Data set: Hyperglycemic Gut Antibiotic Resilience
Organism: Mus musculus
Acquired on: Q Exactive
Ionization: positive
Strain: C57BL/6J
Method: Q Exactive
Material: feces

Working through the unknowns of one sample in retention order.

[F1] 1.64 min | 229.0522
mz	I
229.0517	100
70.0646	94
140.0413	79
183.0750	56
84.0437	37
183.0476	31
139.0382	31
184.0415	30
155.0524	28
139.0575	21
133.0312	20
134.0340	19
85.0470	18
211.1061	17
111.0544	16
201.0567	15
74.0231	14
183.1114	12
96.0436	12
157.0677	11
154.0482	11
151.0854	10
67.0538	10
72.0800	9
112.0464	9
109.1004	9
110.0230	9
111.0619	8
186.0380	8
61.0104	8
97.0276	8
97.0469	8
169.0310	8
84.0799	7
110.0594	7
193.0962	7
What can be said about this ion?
The ion is C9H10NO6+. What was isolated is the M+1 isotope of that ion.

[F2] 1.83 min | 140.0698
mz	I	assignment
140.0696	100	C7H10NO2+ (precursor)
116.9715	23
69.0693	21	C5H9+ loss of C2HNO2
70.0646	20	C4H8N+ loss of C3H2O2
112.0386	20	C5H6NO2+ loss of C2H4
112.0746	19	C6H10NO+ loss of CO
98.0592	19	C5H8NO+ loss of C2H2O
122.0591	15	C7H8NO+ loss of H2O
57.9346	8
80.9441	7
94.0644	7	C6H8N+ loss of CH2O2
116.9640	6
80.0489	5	C5H6N+ loss of C2H4O2
54.9466	4
111.9672	4
84.0437	4	C4H6NO+ loss of C3H4O
55.0177	3	C3H3O+ loss of C4H7NO
103.9512	3
108.0433	3	C6H6NO+ loss of CH4O
111.0671	3
95.0484	3	C6H7O+ loss of CH3NO
122.0220	3
112.0679	3
65.0140	3
Annotation?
The ion is C7H10NO2+.

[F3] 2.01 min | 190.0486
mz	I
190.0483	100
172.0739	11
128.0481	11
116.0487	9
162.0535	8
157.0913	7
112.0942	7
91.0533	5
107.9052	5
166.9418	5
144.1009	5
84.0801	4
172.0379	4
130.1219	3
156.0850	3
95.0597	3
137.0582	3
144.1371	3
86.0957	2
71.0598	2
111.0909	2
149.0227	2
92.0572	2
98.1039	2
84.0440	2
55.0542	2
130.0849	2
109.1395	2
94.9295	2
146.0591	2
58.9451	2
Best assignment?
The ion is C10H8NO3+. May be an in-source fragment.

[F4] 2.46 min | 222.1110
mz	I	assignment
176.1046	100
222.1100	43	C12H16NO3+ (precursor)
58.0649	37	C3H8N+
119.0719	36	C8H9N+•
134.0590	34	C8H8NO+ loss of C4H8O2
119.0483	34	C8H7O+
158.0953	34	C11H12N+ loss of CH2O2 + H2O
91.0536	31	C7H7+
176.1201	28
134.0703	25
178.1209	23	C11H16NO+ loss of CO2
135.0429	18	C8H7O2+ loss of C4H9NO
133.0625	14
162.0533	10	C9H8NO2+ loss of C3H8O
59.0727	9
118.0402	9
107.0482	9	C7H7O+
163.0370	9	C9H7O3+ loss of C3H9N
176.0692	7	C10H10NO2+ loss of C2H6O
143.0718	6
176.0827	6
117.0562	5
204.0751	5
180.0760	4
103.0530	4	C8H7+
132.8996	4
86.9317	4
133.0750	4
121.8841	4
86.0590	4
Annotation?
Likely formula C12H15NO3 ([M+H]+, ion C12H16NO3+).

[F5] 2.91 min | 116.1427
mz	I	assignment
116.1424	100	C7H18N+ (precursor)
74.0958	48	C4H12N+ loss of C3H6
70.0646	18
72.0802	2	C4H10N+ loss of C3H8
Which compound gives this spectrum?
Likely formula C7H17N ([M+H]+, ion C7H18N+).

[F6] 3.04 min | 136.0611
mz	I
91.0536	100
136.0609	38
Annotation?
Ion formula probably C5H6N5+. Much of the strong signal is not assigned to this ion.

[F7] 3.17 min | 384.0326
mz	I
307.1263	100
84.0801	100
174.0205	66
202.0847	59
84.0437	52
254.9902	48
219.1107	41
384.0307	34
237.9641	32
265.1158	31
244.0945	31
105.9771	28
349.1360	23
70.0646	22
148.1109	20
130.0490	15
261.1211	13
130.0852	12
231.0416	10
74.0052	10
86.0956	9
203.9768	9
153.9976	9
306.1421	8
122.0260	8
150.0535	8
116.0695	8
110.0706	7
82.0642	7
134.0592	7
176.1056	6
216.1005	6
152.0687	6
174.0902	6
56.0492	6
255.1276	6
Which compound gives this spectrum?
Precursor loses C5H7NO3 to 254.9902. Small ions: 148.1109 C10H14N+, 130.0852 C6H12NO2+, 130.0490 C5H8NO3+, 116.0695 C5H10NO2+, 86.0956 C5H12N+, 84.0801 C5H10N+, 84.0437 C4H6NO+, 82.0642 C5H8N+, 70.0646 C4H8N+, 56.0492 C3H6N+. Commonly read as 84.0801 (lysine or pipecolate immonium), 84.0437 (glutamate or glutamine fragment), 70.0646 (proline immonium), though other structures fit. No confident formula. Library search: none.

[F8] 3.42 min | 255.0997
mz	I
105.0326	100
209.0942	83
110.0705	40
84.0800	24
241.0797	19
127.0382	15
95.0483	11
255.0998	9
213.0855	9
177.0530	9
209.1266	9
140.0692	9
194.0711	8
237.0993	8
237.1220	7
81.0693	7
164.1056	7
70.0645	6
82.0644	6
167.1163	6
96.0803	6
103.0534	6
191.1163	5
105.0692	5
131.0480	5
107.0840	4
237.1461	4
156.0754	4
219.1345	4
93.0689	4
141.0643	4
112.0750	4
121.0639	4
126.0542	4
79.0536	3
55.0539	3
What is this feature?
Precursor loses CH2O2 to 209.0942. Small ions: 127.0382 C6H7O3+, 110.0705 C5H8N3+, 103.0534 C8H7+, 96.0803 C6H10N+, 95.0483 C6H7O+, 84.0800 C5H10N+, 82.0644 C5H8N+, 81.0693 C6H9+, 70.0645 C4H8N+. Commonly read as 110.0705 (histidine immonium), 84.0800 (lysine or pipecolate immonium), though other structures fit. No confident formula. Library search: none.

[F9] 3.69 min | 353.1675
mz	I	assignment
182.0798	100	C9H12NO3+
164.0693	92	C9H10NO2+
84.0800	63	C5H10N+
136.0744	54	C8H10NO+
353.1689	41	C17H25N2O6+ (precursor)
110.0594	36	C6H8NO+
70.0648	36	C4H8N+
72.0801	18	C4H10N+
130.0852	14	C6H12NO2+
86.0956	11	C5H12N+
248.1248	9
307.1619	9	C16H23N2O4+ loss of CH2O2
116.0701	9	C5H10NO2+
220.1315	9	C13H18NO2+
85.0835	8
56.0493	7	C3H6N+
95.0595	7	C5H7N2+
174.1264	6	C12H16N+
264.1074	6
181.0949	6	C9H13N2O2+
335.1600	6
91.0534	5	C7H7+
What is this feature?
Ion formula probably C17H25N2O6+. A better scan would help confirm this.

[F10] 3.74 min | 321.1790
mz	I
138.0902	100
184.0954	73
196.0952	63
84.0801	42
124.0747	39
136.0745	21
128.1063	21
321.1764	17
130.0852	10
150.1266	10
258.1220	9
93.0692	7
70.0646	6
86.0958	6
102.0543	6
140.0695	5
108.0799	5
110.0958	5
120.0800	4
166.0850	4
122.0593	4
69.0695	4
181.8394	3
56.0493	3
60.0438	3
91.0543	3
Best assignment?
Formula candidates: C17H25N2O4+, score 0.68. If C17H25N2O4+: assigned ions: 196.0952 C10H14NO3+, 184.0954 C9H14NO3+, 166.0850 C9H12NO2+, 150.1266 C10H16N+, 140.0695 C7H10NO2+, 138.0902 C8H12NO+, 136.0745 C8H10NO+, 130.0852 C6H12NO2+, 128.1063 C7H14NO+, 124.0747 C7H10NO+, 120.0800 C8H10N+, 110.0958 C7H12N+, 108.0799 C7H10N+, 102.0543 C4H8NO2+, 93.0692 C7H9+, 86.0958 C5H12N+, 84.0801 C5H10N+, 70.0646 C4H8N+. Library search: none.

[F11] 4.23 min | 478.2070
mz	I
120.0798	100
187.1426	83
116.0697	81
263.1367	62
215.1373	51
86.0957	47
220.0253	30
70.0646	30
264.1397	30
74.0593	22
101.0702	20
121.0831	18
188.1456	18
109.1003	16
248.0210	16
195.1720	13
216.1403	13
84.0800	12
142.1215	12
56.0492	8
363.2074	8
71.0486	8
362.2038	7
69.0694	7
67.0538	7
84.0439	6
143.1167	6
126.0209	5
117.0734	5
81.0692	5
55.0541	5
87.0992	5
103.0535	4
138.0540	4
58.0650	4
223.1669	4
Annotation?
Small ions: 143.1167 C7H15N2O+, 142.1215 C8H16NO+, 120.0798 C8H10N+, 116.0697 C5H10NO2+, 109.1003 C8H13+, 101.0702 C4H9N2O+, 86.0957 C5H12N+, 84.0800 C5H10N+, 84.0439 C4H6NO+, 74.0593 C3H8NO+, 71.0486 C4H7O+, 70.0646 C4H8N+, 69.0694 C5H9+, 67.0538 C5H7+, 56.0492 C3H6N+. Commonly read as 120.0798 (phenylalanine immonium), 86.0957 (leucine or isoleucine immonium), 70.0646 (proline immonium), though other structures fit. No confident formula. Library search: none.

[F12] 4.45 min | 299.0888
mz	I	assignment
107.0483	100	C7H7O+
239.0689	14	C15H11O3+ loss of C2H4O2
253.0836	12	C16H13O3+ loss of CH2O2
281.0810	10
70.0646	9
81.0692	8	C6H9+
95.0847	7
79.0536	6	C6H7+
107.0847	6
105.0690	6	C8H9+
84.0799	6
57.0696	6
95.0483	6	C6H7O+
67.0537	6	C5H7+
69.0694	6	C5H9+
299.0887	6	C17H15O5+ (precursor)
253.1919	5
187.0369	5	C11H7O3+
86.0957	5
140.0695	5
121.1000	5
147.0430	5	C9H7O2+
93.0691	4	C7H9+
69.0330	4	C4H5O+
55.0540	4
83.0848	4
133.1002	4
119.0847	4
193.0477	4
85.0277	3
123.0786	3
131.0482	3
109.1003	3
117.0684	3
What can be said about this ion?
Likely formula C17H14O5 ([M+H]+, ion C17H15O5+).
Ranked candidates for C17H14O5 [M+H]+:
- 41% O=C1C=C(c2ccc(O)cc2O)C(Cc2ccc(O)cc2)O1
- 4% O=C1OC(Cc2ccc(O)cc2)C(c2ccc(O)cc2)=C1O
- 55% not listed

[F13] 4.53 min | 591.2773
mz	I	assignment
305.1467	100	C16H21N2O4+
148.0744	51	C9H10NO+
140.0695	47	C7H10NO2+
287.1372	43	C16H19N2O3+
591.2735	30	C32H39N4O7+ (precursor)
122.0590	25	C7H8NO+
94.0643	12	C6H8N+
450.1964	11
227.1157	11	C14H15N2O+
86.0959	7	C5H12N+
84.0802	7	C5H10N+
70.0646	6	C4H8N+
110.0702	6	C5H8N3+
269.1268	5	C16H17N2O2+
408.1913	5
349.1733	4	C18H25N2O5+
167.1165	4	C9H15N2O+
69.0697	4	C5H9+
261.1169	4
394.0693	4
72.0802	4
573.2643	4
119.9942	3
Annotation?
Ion formula probably C32H39N4O7+.

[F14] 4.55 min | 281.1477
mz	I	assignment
148.1108	100	C10H14N+
134.0953	93	C9H12N+
253.1521	49	C13H21N2O3+ loss of CO
84.0801	48	C5H10N+
176.1056	23	C11H14NO+
211.1424	17	C11H19N2O2+ loss of C3H2O2
239.1369	15	C12H19N2O3+ loss of C2H2O
175.1216	15	C11H15N2+
281.1485	15	C14H21N2O4+ (precursor)
82.0644	12	C5H8N+
81.0693	10	C6H9+
95.0848	10	C7H11+
55.0540	9	C4H7+
197.1275	9	C10H17N2O2+ loss of C4H4O2
94.0640	8	C6H8N+
67.0538	8	C5H7+
235.1780	7
79.0536	7	C6H7+
93.0689	7	C7H9+
217.1695	7
91.0538	7	C7H7+
166.1217	6	C10H16NO+
130.0857	6	C6H12NO2+
107.0846	6	C8H11+
193.1323	6	C11H17N2O+ loss of C3H4O3
101.9223	5
199.1446	5
221.1252	5
110.0712	5
69.0695	4	C5H9+
66.0476	4
Annotation?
Likely formula C14H20N2O4 ([M+H]+, ion C14H21N2O4+).
Ranked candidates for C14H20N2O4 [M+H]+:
- 17% CC(=O)NC(CCCCn1c(C)ccc1C=O)C(=O)O (in silico)
- 83% not listed

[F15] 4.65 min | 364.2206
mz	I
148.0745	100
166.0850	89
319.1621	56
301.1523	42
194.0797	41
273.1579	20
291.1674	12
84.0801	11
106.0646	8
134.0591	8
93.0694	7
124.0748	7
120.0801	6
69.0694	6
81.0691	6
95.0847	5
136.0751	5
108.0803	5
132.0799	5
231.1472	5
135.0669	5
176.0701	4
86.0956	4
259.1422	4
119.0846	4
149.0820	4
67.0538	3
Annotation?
Precursor loses C2H7N to 319.1621, C3H9NO2 to 273.1579. Formula candidates: C19H30N3O4+, score 0.70. Top candidate: [M+H]+ of C19H29N3O4. If C19H30N3O4+: main product ions: 319.1621 C17H23N2O4+, 301.1523 C17H21N2O3+, 291.1674 C16H23N2O3+, 273.1579 C16H21N2O2+, 231.1472 C14H19N2O+, 194.0797 C10H12NO3+, 176.0701 C10H10NO2+, 166.0850 C9H12NO2+, 148.0745 C9H10NO+, 136.0751 C8H10NO+, 134.0591 C8H8NO+, 132.0799 C9H10N+, 124.0748 C7H10NO+, 120.0801 C8H10N+, 108.0803 C7H10N+, 106.0646 C7H8N+, 95.0847 C7H11+, 93.0694 C7H9+, 86.0956 C5H12N+, 84.0801 C5H10N+, 81.0691 C6H9+, 69.0694 C5H9+. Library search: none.

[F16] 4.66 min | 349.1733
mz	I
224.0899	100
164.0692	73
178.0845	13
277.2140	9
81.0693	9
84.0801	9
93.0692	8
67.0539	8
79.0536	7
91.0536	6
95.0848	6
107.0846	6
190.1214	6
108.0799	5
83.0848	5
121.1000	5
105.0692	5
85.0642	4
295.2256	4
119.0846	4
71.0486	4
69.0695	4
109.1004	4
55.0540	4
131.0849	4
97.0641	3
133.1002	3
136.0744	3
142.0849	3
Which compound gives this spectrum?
Formula candidates: C18H25N2O5+, score 0.61. Top candidate: [M+H]+ of C18H24N2O5. If C18H25N2O5+: fragments: 224.0899 C11H14NO4+, 190.1214 C12H16NO+, 178.0845 C10H12NO2+, 164.0692 C9H10NO2+, 121.1000 C9H13+, 119.0846 C9H11+, 108.0799 C7H10N+, 107.0846 C8H11+, 105.0692 C8H9+, 95.0848 C7H11+, 93.0692 C7H9+, 91.0536 C7H7+, 85.0642 C5H9O+, 84.0801 C5H10N+, 83.0848 C6H11+, 81.0693 C6H9+, 79.0536 C6H7+, 67.0539 C5H7+. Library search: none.
